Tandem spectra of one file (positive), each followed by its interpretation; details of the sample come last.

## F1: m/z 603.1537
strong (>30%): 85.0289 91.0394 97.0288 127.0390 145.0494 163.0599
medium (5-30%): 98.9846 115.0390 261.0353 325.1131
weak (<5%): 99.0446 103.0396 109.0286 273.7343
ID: Candidate ion formulas, none certain: C19H32N4O16P+, score 0.09. Fragments with one fitting formula: 127.0390 C6H7O3+, 115.0390 C5H7O3+, 97.0288 C5H5O2+, 91.0394 C3H7O3+, 85.0289 C4H5O2+. Retention time: 0.8 min.

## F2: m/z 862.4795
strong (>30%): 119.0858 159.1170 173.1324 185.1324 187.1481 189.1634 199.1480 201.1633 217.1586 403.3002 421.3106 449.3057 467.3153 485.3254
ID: [M+NH4]+ of C42H68O17; a weak lead is CC1(C)CCC2(C(=O)OC3OC(COC4OC(CO)C(O)C(O)C4O)C(O)C(O)C3O)CCC3(C)C(=CCC4C5(C)CC(O)C(O)C(C)(CO)C5C(O)CC43C)C2C1O or something close to it. Estimated probability 0.51. Retention time: 3.4 min.
Peak assignments: 485.3254 C30H45O5+; 467.3153 C30H43O4+; 449.3057 C30H41O3+; 421.3106 C29H41O2+; 403.3002 C29H39O+; 217.1586 C15H21O+; 201.1633 C15H21+; 199.1480 C15H19+; 189.1634 C14H21+; 187.1481 C14H19+; 185.1324 C14H17+; 173.1324 C13H17+; 159.1170 C12H15+; 119.0858 C9H11+
Chance of each structure for C42H68O17 [M+NH4]+: 0.09 CC1(C)CCC2(C(=O)OC3OC(COC4OC(CO)C(O)C(O)C4O)C(O)C(O)C3O)CCC3(C)C(=CCC4C5(C)CC(O)C(O)C(C)(CO)C5C(O)CC43C)C2C1O; 0.03 CC1(C)CCC2(C(=O)O)C(O)CC3(C)C(=CCC4C5(C)CC(O)C(OC6OC(CO)C(O)C(O)C6OC6OC(CO)C(O)C(O)C6O)C(CO)(CO)C5CCC43C)C2C1; 0.88 not listed

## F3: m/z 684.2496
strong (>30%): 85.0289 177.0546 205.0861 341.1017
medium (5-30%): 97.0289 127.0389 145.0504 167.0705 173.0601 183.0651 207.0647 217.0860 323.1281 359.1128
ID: Ion C31H42NO16+, likely [M+NH4]+ of C31H38O16; structure open. Estimated probability 0.76. Retention time: 3.6 min.
Peak assignments: 359.1128 C19H19O7+; 341.1017 C19H17O6+; 323.1281 C20H19O4+; 217.0860 C13H13O3+; 207.0647 C11H11O4+; 205.0861 C12H13O3+; 183.0651 C9H11O4+; 177.0546 C10H9O3+; 173.0601 C11H9O2+; 167.0705 C9H11O3+; 145.0504 C6H9O4+; 127.0389 C6H7O3+; 97.0289 C5H5O2+; 85.0289 C4H5O2+

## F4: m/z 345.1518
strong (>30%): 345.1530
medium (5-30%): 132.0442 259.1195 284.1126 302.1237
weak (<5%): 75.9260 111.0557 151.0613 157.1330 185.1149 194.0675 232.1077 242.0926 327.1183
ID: Fragments with one fitting formula: 151.0613 C6H7N4O+, 111.0557 C5H7N2O+. Retention time: 2.5 min.

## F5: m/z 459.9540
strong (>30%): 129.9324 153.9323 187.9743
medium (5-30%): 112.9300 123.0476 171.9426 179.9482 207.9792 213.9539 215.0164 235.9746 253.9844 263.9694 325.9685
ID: Reads as inorganic or metal-containing ion. Estimated probability 0.65. Retention time: 0.9 min.

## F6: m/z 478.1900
strong (>30%): 85.0289 129.0546
medium (5-30%): 83.0498 97.0290 111.0445 147.0654 161.0446 203.1071 205.1235 217.1228 219.0653 245.1167 263.1276 478.1932
ID: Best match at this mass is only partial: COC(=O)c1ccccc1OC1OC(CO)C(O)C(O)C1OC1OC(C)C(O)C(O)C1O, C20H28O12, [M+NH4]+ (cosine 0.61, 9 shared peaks). Fragments with one fitting formula: 161.0446 C6H9O5+, 147.0654 C6H11O4+, 129.0546 C6H9O3+, 111.0445 C6H7O2+, 97.0290 C5H5O2+, 85.0289 C4H5O2+, 83.0498 C5H7O+. Retention time: 2.5 min.

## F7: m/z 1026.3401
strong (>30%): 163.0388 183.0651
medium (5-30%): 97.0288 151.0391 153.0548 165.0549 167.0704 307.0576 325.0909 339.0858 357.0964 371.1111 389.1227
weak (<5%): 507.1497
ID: Fragments with one fitting formula: 153.0548 C8H9O3+, 97.0288 C5H5O2+. Retention time: 3.6 min.

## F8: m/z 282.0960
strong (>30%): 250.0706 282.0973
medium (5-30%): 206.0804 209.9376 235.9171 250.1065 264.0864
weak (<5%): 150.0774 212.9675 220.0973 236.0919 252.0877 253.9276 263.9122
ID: Neutral losses: H2O to 264.0864, CH4O to 250.0706, CH2O2 to 236.0919. Fragments with one fitting formula: 150.0774 C6H8N5+. Retention time: 0.9 min.

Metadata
Organism or sample type: Stachytarpheta cayennensis
Mass spectrometer: Q Exactive
Method: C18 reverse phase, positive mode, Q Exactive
Extract: methanol-water (4:1)
Material: plant
Latitude and longitude as deposited: 21.64 N, 158.06 W
Study: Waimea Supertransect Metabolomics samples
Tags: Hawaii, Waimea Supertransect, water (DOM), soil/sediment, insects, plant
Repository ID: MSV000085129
